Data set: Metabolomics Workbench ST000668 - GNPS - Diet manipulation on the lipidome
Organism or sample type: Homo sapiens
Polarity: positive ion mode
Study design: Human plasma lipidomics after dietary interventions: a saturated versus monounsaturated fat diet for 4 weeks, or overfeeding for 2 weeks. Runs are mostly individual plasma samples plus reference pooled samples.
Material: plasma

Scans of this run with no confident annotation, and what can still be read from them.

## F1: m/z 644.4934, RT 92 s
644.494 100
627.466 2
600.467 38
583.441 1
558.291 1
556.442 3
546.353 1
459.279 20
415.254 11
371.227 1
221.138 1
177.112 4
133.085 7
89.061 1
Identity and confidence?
C32H70NO11+; most likely C32H66O11 as [M+NH4]+. No structure assigned. Confidence 0.80.
Peak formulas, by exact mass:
- m/z 133.085 C6H13O3+
- m/z 177.112 C8H17O4+
- m/z 415.254 C18H39O10+
- m/z 459.279 C20H43O11+
- m/z 627.466 C32H67O11+
- m/z 644.494 C32H70NO11+ precursor
Possible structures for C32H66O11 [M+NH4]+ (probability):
- CCCCCCCCCCCCOCCOCCOCCOCCOCCOCCOCCOCCOCCOCCO, p=0.49
- something else, p=0.51

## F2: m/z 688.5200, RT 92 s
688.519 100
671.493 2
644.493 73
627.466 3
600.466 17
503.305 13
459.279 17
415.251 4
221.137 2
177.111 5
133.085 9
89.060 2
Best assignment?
Best ion formula, uncertain: C34H74NO12+. A better scan would help confirm this.

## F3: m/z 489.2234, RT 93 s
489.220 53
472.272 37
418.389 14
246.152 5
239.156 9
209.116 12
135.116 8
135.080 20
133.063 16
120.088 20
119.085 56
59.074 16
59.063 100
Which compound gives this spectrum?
Fragments with one fitting formula: 135.116 C10H15+, 119.085 C9H11+.

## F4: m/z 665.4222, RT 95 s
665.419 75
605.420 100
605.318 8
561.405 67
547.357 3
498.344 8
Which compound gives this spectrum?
Best ion formula, uncertain: C32H66KO11+. Another ion of the same compound would help confirm this.

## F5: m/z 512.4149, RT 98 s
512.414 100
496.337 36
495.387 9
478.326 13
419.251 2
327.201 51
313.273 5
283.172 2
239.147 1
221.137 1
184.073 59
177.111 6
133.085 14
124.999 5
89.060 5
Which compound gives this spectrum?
Losses from the precursor: NH3 to 495.387. Fragments with one fitting formula: 89.060 C4H9O2+.

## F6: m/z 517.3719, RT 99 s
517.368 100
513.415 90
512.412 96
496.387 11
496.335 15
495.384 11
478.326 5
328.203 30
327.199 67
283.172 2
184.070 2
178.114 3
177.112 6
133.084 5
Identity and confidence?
Composition C26H54NaO8+; not identified further. Another ion of the same compound would help confirm this. Some main peaks are unassigned, so the spectrum may be mixed.

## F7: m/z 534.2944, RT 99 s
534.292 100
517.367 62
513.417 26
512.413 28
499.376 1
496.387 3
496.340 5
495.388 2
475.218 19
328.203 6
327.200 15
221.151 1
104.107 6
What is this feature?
Best ion formula, uncertain: C24H50KNO7P+. A better scan would help confirm this.

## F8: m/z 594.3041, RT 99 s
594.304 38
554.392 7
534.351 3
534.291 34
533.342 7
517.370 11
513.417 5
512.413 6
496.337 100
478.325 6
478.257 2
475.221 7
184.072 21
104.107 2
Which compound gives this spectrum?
Best ion formula, uncertain: C29H49NNaO8S+. Confidence 0.50.
Peak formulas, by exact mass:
- m/z 184.072 C10H11NNaO+
- m/z 496.337 C29H47NNaO4+
- m/z 594.304 C29H49NNaO8S+ precursor

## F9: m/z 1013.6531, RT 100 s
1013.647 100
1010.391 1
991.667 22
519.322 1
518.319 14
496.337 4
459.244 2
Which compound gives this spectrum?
Best ion formula, uncertain: C48H100N2NaO14P2+.

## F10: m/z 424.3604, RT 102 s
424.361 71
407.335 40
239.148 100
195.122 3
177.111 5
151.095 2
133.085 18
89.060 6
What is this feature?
Likely Laureth-5, CCCCCCCCCCCCOCCOCCOCCOCCOCCO or a close isomer (C22H46O6, [M+NH4]+). Likely class: Organooxygen compounds. Confidence 0.78.
Peak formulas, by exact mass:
- m/z 239.148 C10H23O6+
- m/z 407.335 C22H47O6+
- m/z 424.361 C22H50NO6+ precursor
Possible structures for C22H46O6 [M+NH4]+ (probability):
- Laureth-5, CCCCCCCCCCCCOCCOCCOCCOCCOCCO, p=0.78
- CCCCCCCCCCC(C)OCCOCCOCCOCCOCCO, p=0.04
- something else, p=0.18

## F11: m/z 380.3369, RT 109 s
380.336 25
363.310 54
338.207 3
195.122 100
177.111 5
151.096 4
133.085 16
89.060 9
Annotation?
Likely 3,6,9,12-Tetraoxatetracosan-1-ol, CCCCCCCCCCCCOCCOCCOCCOCCO or a close isomer (C20H42O5, [M+NH4]+). Likely class: Organooxygen compounds. Confidence 0.79.
Peak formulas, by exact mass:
- m/z 195.122 C8H19O5+
- m/z 363.310 C20H43O5+
- m/z 380.336 C20H46NO5+ precursor
Possible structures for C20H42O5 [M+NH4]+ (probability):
- 3,6,9,12-Tetraoxatetracosan-1-ol, CCCCCCCCCCCCOCCOCCOCCOCCO, p=0.79
- 2-[2-[2-[2-(3-methylundecoxy)ethoxy]ethoxy]ethoxy]ethanol, CCCCCCCCC(C)CCOCCOCCOCCOCCO, p=0.04
- something else, p=0.17

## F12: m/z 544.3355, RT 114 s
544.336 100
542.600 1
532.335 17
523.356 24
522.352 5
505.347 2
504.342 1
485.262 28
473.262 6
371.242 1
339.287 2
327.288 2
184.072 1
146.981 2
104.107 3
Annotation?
C26H52NNaO7P+; most likely C26H52NO7P as [M+Na]+. No structure assigned. Confidence 0.99.
Peak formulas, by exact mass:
- m/z 104.107 C5H14NO+
- m/z 146.981 C2H5NaO4P+
- m/z 327.288 C20H39O3+
- m/z 473.262 C22H43NaO7P+
- m/z 485.262 C23H43NaO7P+
- m/z 544.336 C26H52NNaO7P+ precursor

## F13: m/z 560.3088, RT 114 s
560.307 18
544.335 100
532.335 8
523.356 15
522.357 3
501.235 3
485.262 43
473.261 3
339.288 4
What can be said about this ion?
Best ion formula, uncertain: C26H52KNO7P+. Another ion of the same compound would help confirm this. Some main peaks are unassigned, so the spectrum may be mixed.

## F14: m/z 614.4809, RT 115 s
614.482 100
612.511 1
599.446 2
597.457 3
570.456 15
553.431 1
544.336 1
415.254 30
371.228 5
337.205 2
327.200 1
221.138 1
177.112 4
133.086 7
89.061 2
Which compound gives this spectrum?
C31H68NO10+; most likely C31H64O10 as [M+NH4]+. No structure assigned. Confidence 0.81.
Peak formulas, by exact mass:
- m/z 133.086 C6H13O3+
- m/z 177.112 C8H17O4+
- m/z 221.138 C10H21O5+
- m/z 371.228 C16H35O9+
- m/z 415.254 C18H39O10+
- m/z 597.457 C31H65O10+
- m/z 614.482 C31H68NO10+ precursor
Possible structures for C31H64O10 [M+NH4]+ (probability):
- CCCCCCCCCCCCCOCCOCCOCCOCCOCCOCCOCCOCCOCCO, p=0.05
- CCCCCCCC(CCCCC)OCCOCCOCCOCCOCCOCCOCCOCCOCCO, p=0.05
- CCCCCCCCCCCC(C)OCCOCCOCCOCCOCCOCCOCCOCCOCCO (in silico), p=0.03
- something else, p=0.87

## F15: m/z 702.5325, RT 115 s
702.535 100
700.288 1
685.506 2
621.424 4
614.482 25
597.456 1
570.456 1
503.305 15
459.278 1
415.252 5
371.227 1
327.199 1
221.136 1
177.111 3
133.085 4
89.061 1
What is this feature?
Ranked ion formulas (unconfirmed): C39H78NO5P2+, score 0.12; C39H76NO7S+, score 0.10.
